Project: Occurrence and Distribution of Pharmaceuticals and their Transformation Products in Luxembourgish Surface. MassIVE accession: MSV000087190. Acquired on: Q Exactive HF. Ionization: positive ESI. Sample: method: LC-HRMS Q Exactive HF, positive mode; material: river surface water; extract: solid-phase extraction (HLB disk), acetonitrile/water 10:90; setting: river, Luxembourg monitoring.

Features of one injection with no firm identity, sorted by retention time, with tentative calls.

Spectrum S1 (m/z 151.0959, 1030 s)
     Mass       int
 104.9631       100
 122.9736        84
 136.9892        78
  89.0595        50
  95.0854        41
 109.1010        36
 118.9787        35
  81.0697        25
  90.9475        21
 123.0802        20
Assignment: Ion C6H15O4+, likely [M+H]+ of C6H14O4; structure open. Some main peaks are unassigned, so the spectrum may be mixed.

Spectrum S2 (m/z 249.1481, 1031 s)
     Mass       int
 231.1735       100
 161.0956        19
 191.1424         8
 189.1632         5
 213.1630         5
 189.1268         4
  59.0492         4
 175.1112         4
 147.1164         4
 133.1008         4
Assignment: Ion C15H21O3+, likely [M+H]+ of C15H20O3; structure open. Some main peaks are unassigned, so the spectrum may be mixed.

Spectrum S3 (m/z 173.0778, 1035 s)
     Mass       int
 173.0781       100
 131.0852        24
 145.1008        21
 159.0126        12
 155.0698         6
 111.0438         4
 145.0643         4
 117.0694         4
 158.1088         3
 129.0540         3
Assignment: Ion formula probably C6H14NaO4+. Another ion of the same compound would help confirm this.

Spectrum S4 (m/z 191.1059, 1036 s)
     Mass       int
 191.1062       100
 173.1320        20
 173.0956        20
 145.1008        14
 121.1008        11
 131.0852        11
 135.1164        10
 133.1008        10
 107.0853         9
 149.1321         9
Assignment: Ion C12H15O2+, likely [M+H]+ of C12H14O2; structure open.
Assigned peaks: 107.0853: C8H11+ loss of C4H4O2; 121.1008: C9H13+ loss of C3H2O2; 131.0852: C10H11+ loss of C2H4O2; 133.1008: C10H13+ loss of C2H2O2; 135.1164: C10H15+ loss of C2O2; 145.1008: C11H13+ loss of CH2O2; 173.0956: C12H13O+ loss of H2O; 191.1062: C12H15O2+ precursor
Ranked candidates for C12H14O2 [M+H]+: Ligustilide, CCCC=C1OC(=O)C2=C1CCC=C2 (0.36); something else (0.64)

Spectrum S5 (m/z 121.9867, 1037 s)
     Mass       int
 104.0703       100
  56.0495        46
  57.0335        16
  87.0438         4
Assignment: Likely inorganic or metal-containing ion. A better scan would help confirm this.

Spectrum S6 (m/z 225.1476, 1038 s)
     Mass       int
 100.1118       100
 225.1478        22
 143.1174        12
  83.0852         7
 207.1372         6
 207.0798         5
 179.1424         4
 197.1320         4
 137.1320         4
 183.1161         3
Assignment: Ion formula probably C13H21O3+. A better scan would help confirm this.

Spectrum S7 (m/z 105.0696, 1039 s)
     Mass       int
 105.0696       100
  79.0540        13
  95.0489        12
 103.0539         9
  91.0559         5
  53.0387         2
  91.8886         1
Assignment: Composition C8H9+; not identified further.

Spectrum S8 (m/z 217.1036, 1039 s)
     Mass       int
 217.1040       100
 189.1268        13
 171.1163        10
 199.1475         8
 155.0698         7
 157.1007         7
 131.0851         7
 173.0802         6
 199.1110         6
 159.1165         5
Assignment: Fragments with one fitting formula: 171.1163 C13H15+, 159.1165 C12H15+, 157.1007 C12H13+, 131.0851 C10H11+.

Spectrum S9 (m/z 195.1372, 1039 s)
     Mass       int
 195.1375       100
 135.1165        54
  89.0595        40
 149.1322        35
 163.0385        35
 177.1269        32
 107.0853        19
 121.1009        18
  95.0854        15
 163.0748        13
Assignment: Ion C12H19O2+, likely [M+H]+ of C12H18O2; structure open.
Assigned peaks: 95.0854: C7H11+; 107.0853: C8H11+ loss of C4H8O2; 121.1009: C9H13+ loss of C3H6O2; 135.1165: C10H15+ loss of C2H4O2; 149.1322: C11H17+ loss of CH2O2; 177.1269: C12H17O+ loss of H2O; 195.1375: C12H19O2+ precursor

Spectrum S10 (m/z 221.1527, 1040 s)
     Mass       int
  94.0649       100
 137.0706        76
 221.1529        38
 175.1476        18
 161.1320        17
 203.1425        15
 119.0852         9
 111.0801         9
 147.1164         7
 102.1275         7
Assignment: Composition C14H21O2+; not identified further.

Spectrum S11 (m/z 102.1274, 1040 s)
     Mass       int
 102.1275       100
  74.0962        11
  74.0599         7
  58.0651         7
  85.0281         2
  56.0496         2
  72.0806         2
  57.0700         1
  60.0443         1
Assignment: [M+H]+ of C6H15N; best candidate, uncertain: Triethylamine, CCN(CC)CC.
Assigned peaks: 57.0700: C4H9+ loss of C2H7N; 58.0651: C3H8N+ loss of C3H8; 72.0806: C4H10N+ loss of C2H6; 74.0962: C4H12N+ loss of C2H4; 102.1275: C6H16N+ precursor
Ranked candidates for C6H15N [M+H]+: Triethylamine, CCN(CC)CC (0.56); something else (0.44)

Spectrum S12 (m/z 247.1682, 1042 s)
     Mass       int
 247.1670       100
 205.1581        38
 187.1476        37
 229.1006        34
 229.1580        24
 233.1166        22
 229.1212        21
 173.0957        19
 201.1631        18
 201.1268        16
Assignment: Neutral losses: H2O to 229.1580, C2H2O to 205.1581, CH2O2 to 201.1631, C2H4O2 to 187.1476.

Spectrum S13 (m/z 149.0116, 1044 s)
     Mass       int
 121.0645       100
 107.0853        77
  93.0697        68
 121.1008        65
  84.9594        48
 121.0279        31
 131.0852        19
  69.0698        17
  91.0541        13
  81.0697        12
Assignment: No annotation.

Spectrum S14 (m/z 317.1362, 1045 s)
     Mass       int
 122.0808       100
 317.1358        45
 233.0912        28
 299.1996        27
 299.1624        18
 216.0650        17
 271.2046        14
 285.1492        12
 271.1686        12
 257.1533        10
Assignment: Fragments with one fitting formula: 122.0808 C4H12NO3+.

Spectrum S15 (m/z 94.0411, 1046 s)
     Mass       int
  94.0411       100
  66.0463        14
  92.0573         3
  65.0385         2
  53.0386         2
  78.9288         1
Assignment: Neutral losses: CO to 66.0463. Fragments with one fitting formula: 65.0385 C5H5+, 53.0386 C4H5+.

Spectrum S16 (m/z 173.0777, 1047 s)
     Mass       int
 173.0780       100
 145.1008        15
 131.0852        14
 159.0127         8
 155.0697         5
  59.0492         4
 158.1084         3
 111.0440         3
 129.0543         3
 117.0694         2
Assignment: Ion formula probably C6H14NaO4+. Another ion of the same compound would help confirm this.

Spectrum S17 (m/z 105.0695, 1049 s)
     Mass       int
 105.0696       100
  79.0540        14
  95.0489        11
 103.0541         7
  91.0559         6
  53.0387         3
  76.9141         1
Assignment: Composition C8H9+; not identified further.

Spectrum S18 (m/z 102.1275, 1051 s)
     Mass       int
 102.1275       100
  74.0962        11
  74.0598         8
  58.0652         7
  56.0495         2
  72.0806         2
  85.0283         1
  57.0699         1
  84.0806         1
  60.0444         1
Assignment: [M+H]+ of C6H15N; best candidate, uncertain: Triethylamine, CCN(CC)CC.
Assigned peaks: 57.0699: C4H9+ loss of C2H7N; 58.0652: C3H8N+ loss of C3H8; 72.0806: C4H10N+ loss of C2H6; 74.0962: C4H12N+ loss of C2H4; 102.1275: C6H16N+ precursor
Ranked candidates for C6H15N [M+H]+: Triethylamine, CCN(CC)CC (0.56); something else (0.44)

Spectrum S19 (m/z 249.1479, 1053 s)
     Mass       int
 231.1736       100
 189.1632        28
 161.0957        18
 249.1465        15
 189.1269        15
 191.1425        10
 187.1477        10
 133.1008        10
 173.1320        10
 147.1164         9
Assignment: Ion C15H21O3+, likely [M+H]+ of C15H20O3; structure open.

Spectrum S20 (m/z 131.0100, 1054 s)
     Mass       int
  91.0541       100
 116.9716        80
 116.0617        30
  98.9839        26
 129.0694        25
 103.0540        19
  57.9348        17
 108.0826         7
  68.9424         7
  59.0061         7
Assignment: Likely inorganic or metal-containing ion. A better scan would help confirm this.

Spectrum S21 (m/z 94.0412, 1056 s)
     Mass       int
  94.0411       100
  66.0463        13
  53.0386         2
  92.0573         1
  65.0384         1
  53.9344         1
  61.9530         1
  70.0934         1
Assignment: Neutral losses: CO to 66.0463. Fragments with one fitting formula: 65.0384 C5H5+, 53.0386 C4H5+.

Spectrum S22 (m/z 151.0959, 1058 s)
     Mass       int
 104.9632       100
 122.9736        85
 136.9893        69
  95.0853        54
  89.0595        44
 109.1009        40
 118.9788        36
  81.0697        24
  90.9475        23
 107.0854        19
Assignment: Ion C6H15O4+, likely [M+H]+ of C6H14O4; structure open. Some main peaks are unassigned, so the spectrum may be mixed.

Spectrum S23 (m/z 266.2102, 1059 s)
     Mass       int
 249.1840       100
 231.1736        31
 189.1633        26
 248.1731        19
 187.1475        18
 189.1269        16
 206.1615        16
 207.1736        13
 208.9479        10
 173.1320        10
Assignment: Ion C16H28NO2+, likely [M+NH4]+ of C16H24O2; structure open.
Assigned peaks: 173.1320: C13H17+ loss of C3H11NO2; 187.1475: C14H19+ loss of C2H9NO2; 189.1269: C13H17O+ loss of C3H11NO; 189.1633: C14H21+ loss of C2H7NO2; 207.1736: C14H23O+ loss of C2H5NO; 231.1736: C16H23O+ loss of H2O + NH3; 249.1840: C16H25O2+ loss of NH3

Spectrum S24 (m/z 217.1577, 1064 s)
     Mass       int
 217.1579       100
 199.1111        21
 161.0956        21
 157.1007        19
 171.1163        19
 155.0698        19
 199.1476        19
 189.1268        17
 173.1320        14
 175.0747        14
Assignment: Composition C15H21O+; not identified further.
Assigned peaks: 157.1007: C12H13+ loss of C3H8O; 161.0956: C11H13O+ loss of C4H8; 171.1163: C13H15+ loss of C2H6O; 173.1320: C13H17+ loss of C2H4O; 189.1268: C13H17O+ loss of C2H4; 199.1476: C15H19+ loss of H2O; 217.1579: C15H21O+ precursor

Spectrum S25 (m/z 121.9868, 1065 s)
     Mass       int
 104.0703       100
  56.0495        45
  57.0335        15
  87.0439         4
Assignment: Likely inorganic or metal-containing ion. A better scan would help confirm this.

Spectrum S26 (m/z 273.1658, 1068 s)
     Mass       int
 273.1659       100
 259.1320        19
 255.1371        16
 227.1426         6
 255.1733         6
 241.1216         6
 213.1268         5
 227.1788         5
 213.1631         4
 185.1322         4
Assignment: No confident match or formula.

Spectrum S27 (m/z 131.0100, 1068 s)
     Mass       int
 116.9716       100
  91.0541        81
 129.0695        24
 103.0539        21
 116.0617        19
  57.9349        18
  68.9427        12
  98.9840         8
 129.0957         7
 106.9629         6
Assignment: Likely inorganic or metal-containing ion. A better scan would help confirm this.

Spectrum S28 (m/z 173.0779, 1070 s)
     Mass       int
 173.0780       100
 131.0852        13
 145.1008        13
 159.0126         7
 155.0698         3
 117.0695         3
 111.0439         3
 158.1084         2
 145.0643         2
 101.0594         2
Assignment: Ion formula probably C6H14NaO4+. Another ion of the same compound would help confirm this.

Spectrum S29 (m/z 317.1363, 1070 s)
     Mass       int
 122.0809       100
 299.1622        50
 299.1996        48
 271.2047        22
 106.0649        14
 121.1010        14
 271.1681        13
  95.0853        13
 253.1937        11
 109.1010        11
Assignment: Ion formula probably C16H22NaO5+. Another ion of the same compound would help confirm this.

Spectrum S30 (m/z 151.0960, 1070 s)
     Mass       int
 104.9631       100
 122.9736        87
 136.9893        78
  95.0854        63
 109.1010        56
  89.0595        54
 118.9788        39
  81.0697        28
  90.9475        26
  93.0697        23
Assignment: Ion C6H15O4+, likely [M+H]+ of C6H14O4; structure open. Some main peaks are unassigned, so the spectrum may be mixed.
